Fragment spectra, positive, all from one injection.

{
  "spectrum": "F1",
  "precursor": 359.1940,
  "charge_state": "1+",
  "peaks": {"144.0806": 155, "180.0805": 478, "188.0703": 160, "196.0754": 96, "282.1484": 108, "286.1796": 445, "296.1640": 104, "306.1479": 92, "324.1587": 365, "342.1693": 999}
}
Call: C20H27N2O4+; most likely C20H26N2O4 as [M+H]+. No structure assigned. It comes off at 236 s.
Chance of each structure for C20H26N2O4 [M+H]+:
- O=C(O)CCCCCCCC1NC(C(=O)O)Cc2c1[nH]c1ccccc21 (in silico) (17%)
- none of these (83%)
Peak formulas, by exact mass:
- m/z 144.0806 C10H10N+
- m/z 180.0805 C13H10N+
- m/z 188.0703 C11H10NO2+
- m/z 196.0754 C13H10NO+
- m/z 282.1484 C18H20NO2+
- m/z 286.1796 C18H24NO2+
- m/z 296.1640 C19H22NO2+
- m/z 306.1479 C20H20NO2+
- m/z 324.1587 C20H22NO3+
- m/z 342.1693 C20H24NO4+

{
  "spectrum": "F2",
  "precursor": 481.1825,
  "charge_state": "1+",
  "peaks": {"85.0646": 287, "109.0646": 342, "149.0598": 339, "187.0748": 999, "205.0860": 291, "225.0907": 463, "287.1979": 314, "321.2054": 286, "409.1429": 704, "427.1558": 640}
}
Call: Ion formula probably C27H29O8+. Another ion of the same compound would help confirm this. It comes off at 231 s.
Peak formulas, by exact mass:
- m/z 85.0646 C5H9O+
- m/z 109.0646 C7H9O+
- m/z 149.0598 C9H9O2+
- m/z 187.0748 C12H11O2+
- m/z 205.0860 C12H13O3+
- m/z 225.0907 C15H13O2+
- m/z 409.1429 C27H21O4+

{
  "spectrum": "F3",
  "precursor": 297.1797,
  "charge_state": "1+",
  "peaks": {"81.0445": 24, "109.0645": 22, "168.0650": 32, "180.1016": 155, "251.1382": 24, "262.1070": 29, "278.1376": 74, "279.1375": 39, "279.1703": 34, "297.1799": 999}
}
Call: Ion formula probably C15H25N2O4+. It comes off at 176 s.
Peak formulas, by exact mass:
- m/z 81.0445 C4H5N2+
- m/z 109.0645 C7H9O+
- m/z 168.0650 C8H10NO3+
- m/z 180.1016 C10H14NO2+
- m/z 251.1382 C13H19N2O3+
- m/z 279.1703 C15H23N2O3+
- m/z 297.1799 C15H25N2O4+ precursor

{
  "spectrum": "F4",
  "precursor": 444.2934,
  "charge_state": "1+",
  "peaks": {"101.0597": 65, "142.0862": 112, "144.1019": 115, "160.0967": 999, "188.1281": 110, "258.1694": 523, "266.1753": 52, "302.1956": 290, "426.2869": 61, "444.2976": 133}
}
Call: Ion formula probably C23H42NO7+. It comes off at 240 s.
Peak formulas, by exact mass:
- m/z 101.0597 C5H9O2+
- m/z 142.0862 C7H12NO2+
- m/z 144.1019 C7H14NO2+
- m/z 160.0967 C7H14NO3+
- m/z 188.1281 C9H18NO3+
- m/z 258.1694 C13H24NO4+
- m/z 266.1753 C15H24NO3+
- m/z 302.1956 C15H28NO5+
- m/z 444.2976 C23H42NO7+ precursor

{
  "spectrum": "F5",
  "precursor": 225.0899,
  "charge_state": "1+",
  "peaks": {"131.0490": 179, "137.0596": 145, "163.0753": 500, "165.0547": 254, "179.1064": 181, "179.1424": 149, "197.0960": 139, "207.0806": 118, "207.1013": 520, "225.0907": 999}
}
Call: Ion formula probably C15H13O2+. It comes off at 224 s.

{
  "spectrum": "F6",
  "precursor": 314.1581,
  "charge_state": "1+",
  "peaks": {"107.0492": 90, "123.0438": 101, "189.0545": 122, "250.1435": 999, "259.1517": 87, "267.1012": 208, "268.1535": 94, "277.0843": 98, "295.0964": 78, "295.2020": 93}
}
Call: C15H24NO6+; most likely C15H23NO6 as [M+H]+. No structure assigned. It comes off at 226 s.
Peak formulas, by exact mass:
- m/z 107.0492 C7H7O+
- m/z 123.0438 C7H7O2+
- m/z 250.1435 C14H20NO3+
- m/z 268.1535 C14H22NO4+

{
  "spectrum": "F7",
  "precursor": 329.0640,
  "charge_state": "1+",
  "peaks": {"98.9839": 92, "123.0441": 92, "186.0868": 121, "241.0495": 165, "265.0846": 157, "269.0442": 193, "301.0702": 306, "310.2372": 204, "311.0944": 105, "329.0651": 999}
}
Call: Ion formula C17H13O7+; adduct and structure open. It comes off at 205 s.

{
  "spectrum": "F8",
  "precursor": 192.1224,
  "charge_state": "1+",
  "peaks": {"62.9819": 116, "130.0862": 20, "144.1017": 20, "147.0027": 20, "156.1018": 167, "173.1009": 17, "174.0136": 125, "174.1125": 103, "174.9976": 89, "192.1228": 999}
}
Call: C8H18NO4+; most likely C8H17NO4 as [M+H]+. No structure assigned. It comes off at 38 s.

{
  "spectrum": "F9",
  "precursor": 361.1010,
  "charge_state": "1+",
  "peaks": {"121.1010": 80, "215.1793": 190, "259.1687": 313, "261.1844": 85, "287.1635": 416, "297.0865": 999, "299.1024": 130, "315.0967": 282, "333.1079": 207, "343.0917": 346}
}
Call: C17H17N2O7+; most likely C17H16N2O7 as [M+H]+. No structure assigned. It comes off at 226 s.
Peak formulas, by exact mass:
- m/z 121.1010 C9H13+
- m/z 297.0865 C16H13N2O4+
- m/z 299.1024 C16H15N2O4+
- m/z 315.0967 C16H15N2O5+
- m/z 333.1079 C16H17N2O6+
- m/z 343.0917 C17H15N2O6+

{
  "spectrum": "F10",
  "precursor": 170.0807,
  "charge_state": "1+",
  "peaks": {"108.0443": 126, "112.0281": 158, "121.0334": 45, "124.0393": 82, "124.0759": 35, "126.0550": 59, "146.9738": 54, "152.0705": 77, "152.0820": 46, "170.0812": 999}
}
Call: C8H12NO3+; most likely C8H11NO3 as [M+H]+. No structure assigned. It comes off at 42 s.
Chance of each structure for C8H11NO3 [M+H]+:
- 1-(2,3-dihydro-1,3-oxazol-2-yl)-4-hydroxypent-1-en-3-one, CC(O)C(=O)C=CC1NC=CO1 (14%)
- 3-hydroxy-1-(2-hydroxyethyl)-2-methylpyridin-4-one, Cc1c(O)c(=O)ccn1CCO (9%)
- Melanoxadin, CC(O)C(O)C=Cc1cocn1 (5%)
- none of these (72%)
Peak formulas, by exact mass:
- m/z 108.0443 C6H6NO+
- m/z 124.0393 C6H6NO2+
- m/z 124.0759 C7H10NO+
- m/z 126.0550 C6H8NO2+
- m/z 152.0705 C8H10NO2+
- m/z 170.0812 C8H12NO3+ precursor

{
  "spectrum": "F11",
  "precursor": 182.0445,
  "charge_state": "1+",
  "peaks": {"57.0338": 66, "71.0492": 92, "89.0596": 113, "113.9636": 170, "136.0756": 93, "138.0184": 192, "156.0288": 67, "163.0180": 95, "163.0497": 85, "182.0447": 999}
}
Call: Ion formula probably C8H8NO4+. The call may need more than this one scan. It comes off at 138 s.

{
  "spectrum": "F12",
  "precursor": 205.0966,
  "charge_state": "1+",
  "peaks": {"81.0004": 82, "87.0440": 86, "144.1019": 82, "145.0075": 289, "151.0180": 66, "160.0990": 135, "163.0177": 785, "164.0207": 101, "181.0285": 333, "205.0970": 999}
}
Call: Low-mass fragments fit 87.0440 C4H7O2+. It comes off at 133 s.

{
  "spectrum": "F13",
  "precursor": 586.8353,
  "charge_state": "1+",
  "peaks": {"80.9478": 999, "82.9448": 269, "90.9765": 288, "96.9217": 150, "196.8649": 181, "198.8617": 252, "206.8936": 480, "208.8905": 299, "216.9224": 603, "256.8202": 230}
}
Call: Likely inorganic or metal-containing ion. It comes off at 36 s.

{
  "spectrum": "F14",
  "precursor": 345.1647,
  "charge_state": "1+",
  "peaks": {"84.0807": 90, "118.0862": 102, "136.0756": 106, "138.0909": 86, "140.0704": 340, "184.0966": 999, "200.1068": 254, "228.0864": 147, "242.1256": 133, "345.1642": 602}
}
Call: Ion formula probably C15H25N2O7+. It comes off at 151 s.
Peak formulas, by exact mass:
- m/z 84.0807 C5H10N+
- m/z 118.0862 C5H12NO2+
- m/z 136.0756 C8H10NO+
- m/z 138.0909 C8H12NO+
- m/z 140.0704 C7H10NO2+
- m/z 184.0966 C9H14NO3+
- m/z 200.1068 C13H14NO+
- m/z 228.0864 C10H14NO5+
- m/z 242.1256 C11H18N2O4+•
- m/z 345.1642 C15H25N2O7+ precursor

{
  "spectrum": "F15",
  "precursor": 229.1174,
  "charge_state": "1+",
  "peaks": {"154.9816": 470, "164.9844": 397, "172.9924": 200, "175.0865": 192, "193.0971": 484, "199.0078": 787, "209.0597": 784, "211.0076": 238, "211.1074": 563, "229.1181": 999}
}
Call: Ion formula probably C10H17N2O4+. The call may need more than this one scan. Much of the strong signal is not assigned to this ion. It comes off at 115 s.

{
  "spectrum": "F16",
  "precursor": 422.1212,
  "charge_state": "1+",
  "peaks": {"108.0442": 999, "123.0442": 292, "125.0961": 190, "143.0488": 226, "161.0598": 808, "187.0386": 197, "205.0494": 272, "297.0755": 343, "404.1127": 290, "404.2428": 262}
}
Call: Neutral losses: H2O to 404.1127. Tentative formulas, best first: C23H20NO7+ (score 0.63, explains 88%); C15H24N3O9S+ (score 0.22, explains 95%); C18H25NNaO7S+ (score 0.13, explains 95%). Assuming C23H20NO7+: assigned ions: 404.1127 C23H18NO6+, 297.0755 C17H13O5+, 205.0494 C11H9O4+, 187.0386 C11H7O3+, 161.0598 C10H9O2+, 143.0488 C10H7O+, 123.0442 C7H7O2+, 108.0442 C6H6NO+. It comes off at 257 s.

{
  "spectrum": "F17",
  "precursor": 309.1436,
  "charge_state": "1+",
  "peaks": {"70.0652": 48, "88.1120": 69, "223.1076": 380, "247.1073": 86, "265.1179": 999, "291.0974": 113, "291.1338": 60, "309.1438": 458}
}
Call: Ion formula probably C15H21N2O5+. The call may need more than this one scan. It comes off at 131 s.
Peak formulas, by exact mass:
- m/z 70.0652 C4H8N+
- m/z 88.1120 C5H14N+
- m/z 223.1076 C11H15N2O3+
- m/z 247.1073 C13H15N2O3+
- m/z 265.1179 C13H17N2O4+
- m/z 291.1338 C15H19N2O4+
- m/z 309.1438 C15H21N2O5+ precursor

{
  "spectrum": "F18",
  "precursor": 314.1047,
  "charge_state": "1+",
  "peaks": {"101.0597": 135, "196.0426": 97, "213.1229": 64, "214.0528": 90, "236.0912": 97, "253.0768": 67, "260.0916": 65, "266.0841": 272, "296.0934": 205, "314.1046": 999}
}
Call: Ion formula probably C14H20NO5S+. It comes off at 140 s.
Peak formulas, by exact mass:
- m/z 101.0597 C5H9O2+
- m/z 196.0426 C9H10NO2S+
- m/z 214.0528 C9H12NO3S+
- m/z 236.0912 C12H14NO4+
- m/z 253.0768 C12H15NO3S+•
- m/z 260.0916 C14H14NO4+
- m/z 266.0841 C13H16NO3S+
- m/z 314.1046 C14H20NO5S+ precursor

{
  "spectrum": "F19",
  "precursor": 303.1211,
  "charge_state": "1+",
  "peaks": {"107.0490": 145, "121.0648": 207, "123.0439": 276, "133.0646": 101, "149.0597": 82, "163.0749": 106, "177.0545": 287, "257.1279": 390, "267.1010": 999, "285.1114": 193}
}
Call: C17H19O5+; most likely C17H18O5 as [M+H]+. No structure assigned. It comes off at 245 s.
Peak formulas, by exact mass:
- m/z 107.0490 C7H7O+
- m/z 121.0648 C8H9O+
- m/z 123.0439 C7H7O2+
- m/z 133.0646 C9H9O+
- m/z 149.0597 C9H9O2+
- m/z 163.0749 C10H11O2+
- m/z 177.0545 C10H9O3+
- m/z 267.1010 C17H15O3+
- m/z 285.1114 C17H17O4+

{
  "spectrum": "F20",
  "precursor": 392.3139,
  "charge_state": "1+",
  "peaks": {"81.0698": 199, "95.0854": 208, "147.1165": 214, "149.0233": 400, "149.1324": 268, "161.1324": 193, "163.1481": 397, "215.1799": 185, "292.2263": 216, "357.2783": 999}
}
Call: C24H42NO3+; most likely C24H41NO3 as [M+H]+. No structure assigned. Likely class: Steroids and steroid derivatives. It comes off at 266 s.
Chance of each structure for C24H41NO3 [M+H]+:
- CC(CCC(=O)O)C1CCC2C3C(O)CC4CC(N)CCC4(C)C3CCC12C (6%)
- CC(CCC(=O)O)C1CCC2C3CCC4CC(N)CCC4(C)C3CC(O)C12C (6%)
- none of these (88%)
Peak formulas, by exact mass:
- m/z 81.0698 C6H9+
- m/z 95.0854 C7H11+
- m/z 147.1165 C11H15+
- m/z 149.0233 C8H5O3+
- m/z 149.1324 C11H17+
- m/z 161.1324 C12H17+
- m/z 163.1481 C12H19+
- m/z 215.1799 C16H23+
- m/z 292.2263 C18H30NO2+
- m/z 357.2783 C24H37O2+

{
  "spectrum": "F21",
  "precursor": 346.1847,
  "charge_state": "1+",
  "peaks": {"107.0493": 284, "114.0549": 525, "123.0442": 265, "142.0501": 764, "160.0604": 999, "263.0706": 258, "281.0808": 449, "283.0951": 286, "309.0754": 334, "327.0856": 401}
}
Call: Ion formula probably C16H28NO7+. It comes off at 187 s.
Peak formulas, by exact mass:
- m/z 107.0493 C7H7O+
- m/z 114.0549 C5H8NO2+
- m/z 123.0442 C7H7O2+
- m/z 142.0501 C6H8NO3+
- m/z 160.0604 C6H10NO4+

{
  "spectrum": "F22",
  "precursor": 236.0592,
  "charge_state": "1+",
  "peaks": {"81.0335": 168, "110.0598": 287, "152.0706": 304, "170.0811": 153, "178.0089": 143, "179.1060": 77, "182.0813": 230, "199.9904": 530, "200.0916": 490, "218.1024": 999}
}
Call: Low-mass fragments fit 170.0811 C8H12NO3+, 110.0598 C6H8NO+, 81.0335 C5H5O+. It comes off at 37 s.

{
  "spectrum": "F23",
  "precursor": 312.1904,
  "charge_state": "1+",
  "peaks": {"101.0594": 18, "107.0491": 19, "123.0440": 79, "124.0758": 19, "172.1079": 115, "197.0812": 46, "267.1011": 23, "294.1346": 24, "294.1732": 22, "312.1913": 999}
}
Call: Ion formula probably C15H26N3O4+. It comes off at 185 s.
Peak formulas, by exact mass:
- m/z 101.0594 C5H9O2+
- m/z 107.0491 C7H7O+
- m/z 123.0440 C7H7O2+
- m/z 124.0758 C7H10NO+
- m/z 172.1079 C7H14N3O2+
- m/z 197.0812 C10H13O4+
- m/z 312.1913 C15H26N3O4+ precursor

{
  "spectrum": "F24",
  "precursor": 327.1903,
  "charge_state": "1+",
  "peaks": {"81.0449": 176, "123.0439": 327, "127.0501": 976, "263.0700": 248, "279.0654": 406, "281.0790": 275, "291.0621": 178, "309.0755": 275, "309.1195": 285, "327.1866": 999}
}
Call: Low-mass fragments fit 127.0501 C5H7N2O2+, 123.0439 C7H7O2+, 81.0449 C4H5N2+. It comes off at 181 s.

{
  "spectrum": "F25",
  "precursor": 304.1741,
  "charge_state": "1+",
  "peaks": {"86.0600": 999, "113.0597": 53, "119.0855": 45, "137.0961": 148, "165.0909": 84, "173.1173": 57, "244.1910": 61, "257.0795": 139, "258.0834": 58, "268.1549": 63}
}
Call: C14H26NO6+; most likely C14H25NO6 as [M+H]+. No structure assigned. Likely class: Carboxylic acids and derivatives. It comes off at 211 s.
Chance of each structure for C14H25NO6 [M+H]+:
- O=C(O)CCCNC(=O)CCCCCCCC(O)C(=O)O (in silico) (12%)
- O=C(O)CCCCCCCC(O)C(=O)NCCCC(=O)O (in silico) (6%)
- none of these (82%)
Peak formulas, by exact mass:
- m/z 86.0600 C4H8NO+
- m/z 113.0597 C6H9O2+
- m/z 119.0855 C9H11+
- m/z 137.0961 C9H13O+
- m/z 165.0909 C10H13O2+
- m/z 173.1173 C9H17O3+
- m/z 268.1549 C14H22NO4+

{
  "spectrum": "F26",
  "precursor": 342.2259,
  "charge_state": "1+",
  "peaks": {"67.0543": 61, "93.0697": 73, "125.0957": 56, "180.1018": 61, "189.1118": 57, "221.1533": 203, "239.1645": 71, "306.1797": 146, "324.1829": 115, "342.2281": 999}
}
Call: Ion formula probably C18H32NO5+. It comes off at 212 s.
Peak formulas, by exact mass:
- m/z 67.0543 C5H7+
- m/z 93.0697 C7H9+
- m/z 125.0957 C8H13O+
- m/z 180.1018 C10H14NO2+
- m/z 189.1118 C9H17O4+
- m/z 221.1533 C14H21O2+
- m/z 239.1645 C14H23O3+
- m/z 342.2281 C18H32NO5+ precursor

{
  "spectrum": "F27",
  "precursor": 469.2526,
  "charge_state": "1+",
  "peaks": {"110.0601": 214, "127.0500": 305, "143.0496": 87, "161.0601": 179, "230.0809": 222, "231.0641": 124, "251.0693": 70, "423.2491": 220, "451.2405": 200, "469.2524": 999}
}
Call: Neutral losses: CH2O2 to 423.2491. Low-mass fragments fit 127.0500 C5H7N2O2+, 110.0601 C6H8NO+. It comes off at 212 s.

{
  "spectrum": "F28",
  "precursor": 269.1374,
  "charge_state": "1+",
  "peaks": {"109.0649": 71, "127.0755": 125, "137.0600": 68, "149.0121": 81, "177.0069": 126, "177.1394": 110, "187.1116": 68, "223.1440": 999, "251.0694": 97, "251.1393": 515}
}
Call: Ion formula C14H21O5+; adduct and structure open. This scan alone may not settle the call. It comes off at 170 s.

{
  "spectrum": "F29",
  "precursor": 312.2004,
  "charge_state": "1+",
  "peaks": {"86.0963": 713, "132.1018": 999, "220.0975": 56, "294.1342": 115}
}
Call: Low-mass fragments fit 132.1018 C6H14NO2+, 86.0963 C5H12N+. Often a marker: 86.0963 (leucine or isoleucine immonium); isomers are possible. Tentative formulas, best first: C13H30NO7+ (score 0.59, explains 63%). It comes off at 97 s.

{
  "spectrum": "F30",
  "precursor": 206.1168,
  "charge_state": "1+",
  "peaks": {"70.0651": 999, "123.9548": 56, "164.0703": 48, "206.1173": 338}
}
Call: C12H16NO2+; most likely C12H15NO2 as [M+H]+. No structure assigned. It comes off at 178 s.
Peak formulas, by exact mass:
- m/z 70.0651 C4H8N+
- m/z 164.0703 C9H10NO2+
- m/z 206.1173 C12H16NO2+ precursor

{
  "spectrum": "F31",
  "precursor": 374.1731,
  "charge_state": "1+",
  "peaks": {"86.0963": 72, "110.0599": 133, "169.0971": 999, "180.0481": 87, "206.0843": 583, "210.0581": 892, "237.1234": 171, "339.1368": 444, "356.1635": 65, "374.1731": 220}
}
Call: C16H28N3O5S+; most likely C16H27N3O5S as [M+H]+. No structure assigned. It comes off at 153 s.
Peak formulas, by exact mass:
- m/z 86.0963 C5H12N+
- m/z 110.0599 C6H8NO+
- m/z 169.0971 C8H13N2O2+
- m/z 180.0481 C9H10NOS+
- m/z 206.0843 C8H16NO3S+
- m/z 210.0581 C10H12NO2S+
- m/z 237.1234 C12H17N2O3+
- m/z 339.1368 C16H23N2O4S+
- m/z 356.1635 C16H26N3O4S+
- m/z 374.1731 C16H28N3O5S+ precursor

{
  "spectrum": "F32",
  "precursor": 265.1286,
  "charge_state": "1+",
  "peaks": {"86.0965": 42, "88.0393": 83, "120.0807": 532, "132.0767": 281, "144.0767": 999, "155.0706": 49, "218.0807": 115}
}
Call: Low-mass fragments fit 144.0767 C5H10N3O2+, 120.0807 C8H10N+, 88.0393 C3H6NO2+. Often a marker: 120.0807 (phenylalanine immonium); isomers are possible. Tentative formulas, best first: C12H17N4O3+ (score 0.49, explains 87%). It comes off at 170 s.

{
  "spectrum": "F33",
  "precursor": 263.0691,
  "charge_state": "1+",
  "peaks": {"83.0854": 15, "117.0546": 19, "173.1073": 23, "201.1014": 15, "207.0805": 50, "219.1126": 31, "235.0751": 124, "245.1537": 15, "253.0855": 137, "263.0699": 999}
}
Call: Ion formula probably C17H11O3+. It comes off at 225 s.

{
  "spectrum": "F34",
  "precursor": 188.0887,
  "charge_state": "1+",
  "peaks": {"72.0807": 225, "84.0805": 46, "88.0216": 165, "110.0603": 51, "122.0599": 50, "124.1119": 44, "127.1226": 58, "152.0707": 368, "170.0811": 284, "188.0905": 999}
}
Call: Ion formula C6H15NNaO4+; adduct and structure open. Another ion of the same compound would help confirm this. It comes off at 37 s.

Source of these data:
Organism or sample type: Capra hircus
Instrument: Q Exactive
Extract: 50% methanol
Method: LC-MS/MS, Q Exactive, DDA
Material: feces
Dataset: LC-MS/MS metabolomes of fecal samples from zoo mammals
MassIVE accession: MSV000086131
